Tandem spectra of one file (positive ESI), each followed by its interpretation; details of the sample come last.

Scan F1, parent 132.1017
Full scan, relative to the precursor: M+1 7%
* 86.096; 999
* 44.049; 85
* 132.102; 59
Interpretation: Likely Leucine, CC(C)CC(N)C(=O)O or a close isomer (C6H13NO2, [M+H]+). Confidence 0.78. Retention 5.0 min. Energy setting: 50.
Possible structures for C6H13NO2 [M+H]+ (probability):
  Leucine, CC(C)CC(N)C(=O)O 41%
  something else 59%
Peaks:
  44.049 C2H6N+
  86.096 C5H12N+
  132.102 C6H14NO2+ precursor

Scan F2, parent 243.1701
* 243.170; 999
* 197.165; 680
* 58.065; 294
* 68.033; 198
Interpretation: Likely formula C12H22N2O3 ([M+H]+, ion C12H23N2O3+). Confidence 0.77. Retention 5.0 min. Energy setting: 50.
Peaks:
  58.065 C3H8N+
  197.165 C11H21N2O+
  243.170 C12H23N2O3+ precursor

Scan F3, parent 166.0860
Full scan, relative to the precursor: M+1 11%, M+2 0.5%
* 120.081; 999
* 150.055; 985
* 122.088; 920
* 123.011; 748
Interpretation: Likely formula C9H11NO2 ([M+H]+, ion C9H12NO2+). Confidence 0.85. Retention 5.0 min. Energy setting: 50.
Possible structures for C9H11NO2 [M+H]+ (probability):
  Phenylalanine, NC(Cc1ccccc1)C(=O)O 26%
  4-(Dimethylamino)benzoic acid, CN(C)c1ccc(C(=O)O)cc1 11%
  something else 63%
Peaks:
  120.081 C8H10N+
  150.055 C8H8NO2+

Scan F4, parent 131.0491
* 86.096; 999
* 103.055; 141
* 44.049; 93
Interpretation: Losses from the precursor: CO to 103.055. Small ions: 103.055 C8H7+. Retention 5.0 min. Energy setting: 50.

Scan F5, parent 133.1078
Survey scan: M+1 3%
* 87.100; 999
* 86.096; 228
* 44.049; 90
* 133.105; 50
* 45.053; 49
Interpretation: Small ions: 86.096 C5H12N+, 44.049 C2H6N+. Retention 5.0 min. Energy setting: 50.

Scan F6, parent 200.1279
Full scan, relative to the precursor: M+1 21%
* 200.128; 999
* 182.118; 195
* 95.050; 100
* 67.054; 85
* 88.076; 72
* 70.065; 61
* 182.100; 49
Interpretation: Likely formula C10H17NO3 ([M+H]+, ion C10H18NO3+). Confidence 0.90. Retention 5.0 min. Energy setting: 50.
Possible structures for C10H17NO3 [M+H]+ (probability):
  2-(3-hydroxypyrrolidin-1-yl)cyclopentane-1-carboxylic acid, O=C(O)C1CCCC1N1CCC(O)C1 22%
  2-morpholin-4-ylcyclopentane-1-carboxylic acid, O=C(O)C1CCCC1N1CCOCC1 7%
  something else 71%
Peaks:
  67.054 C5H7+
  70.065 C4H8N+
  88.076 C4H10NO+
  95.050 C6H7O+
  182.118 C10H16NO2+
  200.128 C10H18NO3+ precursor

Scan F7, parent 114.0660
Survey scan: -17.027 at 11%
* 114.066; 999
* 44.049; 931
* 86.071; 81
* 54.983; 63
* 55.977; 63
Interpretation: Likely formula C4H7N3O ([M+H]+, ion C4H8N3O+). Confidence 0.89. Retention 5.0 min. Energy setting: 50.
Possible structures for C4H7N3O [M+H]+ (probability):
  Creatinine, CN1CC(=O)NC1=N 33%
  something else 67%
Peaks:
  44.049 C2H6N+
  86.071 C3H8N3+
  114.066 C4H8N3O+ precursor

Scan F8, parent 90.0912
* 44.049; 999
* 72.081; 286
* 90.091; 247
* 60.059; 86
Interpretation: Likely formula C4H11NO ([M+H]+, ion C4H12NO+). Confidence 0.85. The spectrum may be mixed. Retention 5.0 min. Energy setting: 50.
Possible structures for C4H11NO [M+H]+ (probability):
  Dimethylethanolamine, CN(C)CCO 41%
  2-(ethylamino)ethanol, CCNCCO 9%
  propan-2-yloxymethanamine, CC(C)OCN 3%
  something else 47%
Peaks:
  44.049 C2H6N+
  72.081 C4H10N+
  90.091 C4H12NO+ precursor

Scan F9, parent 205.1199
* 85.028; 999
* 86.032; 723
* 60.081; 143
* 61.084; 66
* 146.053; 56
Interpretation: Small ions: 85.028 C4H5O2+, 60.081 C3H10N+. The spectrum may be mixed. Retention 5.0 min. Energy setting: 50.

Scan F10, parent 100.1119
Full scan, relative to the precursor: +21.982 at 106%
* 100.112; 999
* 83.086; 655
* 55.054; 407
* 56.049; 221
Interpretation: Likely formula C6H13N ([M+H]+, ion C6H14N+). Confidence 0.83. Retention 5.0 min. Energy setting: 50.
Possible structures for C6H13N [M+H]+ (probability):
  1,2-dimethylcyclobutan-1-amine, CC1CCC1(C)N 27%
  3-methylidenepentan-2-amine, C=C(CC)C(C)N 9%
  Cyclohexylamine, NC1CCCCC1 8%
  something else 56%
Peaks:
  55.054 C4H7+
  56.049 C3H6N+
  83.086 C6H11+
  100.112 C6H14N+ precursor

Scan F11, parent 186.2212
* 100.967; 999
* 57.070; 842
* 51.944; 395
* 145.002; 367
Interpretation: Best ion formula, uncertain: C12H28N+. Some main peaks are unassigned, so the spectrum may be mixed. The spectrum may be mixed. Retention 5.0 min. Energy setting: 50.

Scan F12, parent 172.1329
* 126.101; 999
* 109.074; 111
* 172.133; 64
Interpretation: The ion is C9H18NO2+. This scan alone may not settle the call. Some main peaks are unassigned, so the spectrum may be mixed. The spectrum may be mixed. Retention 5.0 min. Energy setting: 50.

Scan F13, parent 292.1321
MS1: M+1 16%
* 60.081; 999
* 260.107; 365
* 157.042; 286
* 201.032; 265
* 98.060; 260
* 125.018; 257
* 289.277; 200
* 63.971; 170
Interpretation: Losses from the precursor: CH4O to 260.107. Small ions: 98.060 C5H8NO+, 60.081 C3H10N+. Tentative formulas, best first: C11H22N3O4S+, score 0.46; C19H18NO2+, score 0.12. Retention 5.0 min. Energy setting: 50.

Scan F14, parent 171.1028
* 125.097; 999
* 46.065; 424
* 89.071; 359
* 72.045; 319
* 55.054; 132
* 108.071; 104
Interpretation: Losses from the precursor: CH2O2 to 125.097. Small ions: 55.054 C4H7+. The spectrum may be mixed. Retention 5.0 min. Energy setting: 50.

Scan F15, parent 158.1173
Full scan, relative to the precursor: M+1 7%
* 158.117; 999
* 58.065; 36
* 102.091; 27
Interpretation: The ion is C8H16NO2+. This scan alone may not settle the call. Confidence 0.97. Retention 5.0 min. Energy setting: 50.
Peaks:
  58.065 C3H8N+
  102.091 C5H12NO+
  158.117 C8H16NO2+ precursor

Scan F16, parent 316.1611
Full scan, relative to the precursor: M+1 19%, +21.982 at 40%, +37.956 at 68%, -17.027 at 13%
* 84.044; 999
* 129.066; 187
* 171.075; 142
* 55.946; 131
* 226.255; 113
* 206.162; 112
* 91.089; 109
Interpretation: Tentatively N2-Acetyl-glutaminyl-glutamamide, CC(=O)NC(CCC(N)=O)C(=O)NC(CCC(N)=O)C(N)=O or a related isomer (C12H21N5O5, [M+H]+). Confidence 0.51. Retention 5.0 min. Energy setting: 50.
Possible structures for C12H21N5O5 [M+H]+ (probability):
  N2-Acetyl-glutaminyl-glutamamide, CC(=O)NC(CCC(N)=O)C(=O)NC(CCC(N)=O)C(N)=O 29%
  something else 71%
Peaks:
  84.044 C4H6NO+
  129.066 C5H9N2O2+
  171.075 C7H11N2O3+

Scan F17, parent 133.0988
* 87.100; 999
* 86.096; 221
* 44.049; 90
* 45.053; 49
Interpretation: Small ions: 86.096 C5H12N+, 44.049 C2H6N+. The spectrum may be mixed. Retention 5.0 min. Energy setting: 50.

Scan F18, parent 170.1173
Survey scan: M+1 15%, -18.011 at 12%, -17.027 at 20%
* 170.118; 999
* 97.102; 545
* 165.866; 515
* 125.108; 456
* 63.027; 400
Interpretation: The ion is C9H16NO2+. Retention 5.0 min. Energy setting: 50.

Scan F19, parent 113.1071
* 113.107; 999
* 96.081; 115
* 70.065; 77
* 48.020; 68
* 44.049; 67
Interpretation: Likely formula C6H12N2 ([M+H]+, ion C6H13N2+). Confidence 0.89. Retention 5.0 min. Energy setting: 50.
Peaks:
  44.049 C2H6N+
  70.065 C4H8N+
  96.081 C6H10N+
  113.107 C6H13N2+ precursor

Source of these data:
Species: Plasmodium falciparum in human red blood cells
Mass spectrometer: Thermo Orbitrap Exploris 240
Treatment: vehicle (DMSO)
Strain: PfD7-GFP
Material: red blood cells
Health: infected
Time: 8 h
Sample: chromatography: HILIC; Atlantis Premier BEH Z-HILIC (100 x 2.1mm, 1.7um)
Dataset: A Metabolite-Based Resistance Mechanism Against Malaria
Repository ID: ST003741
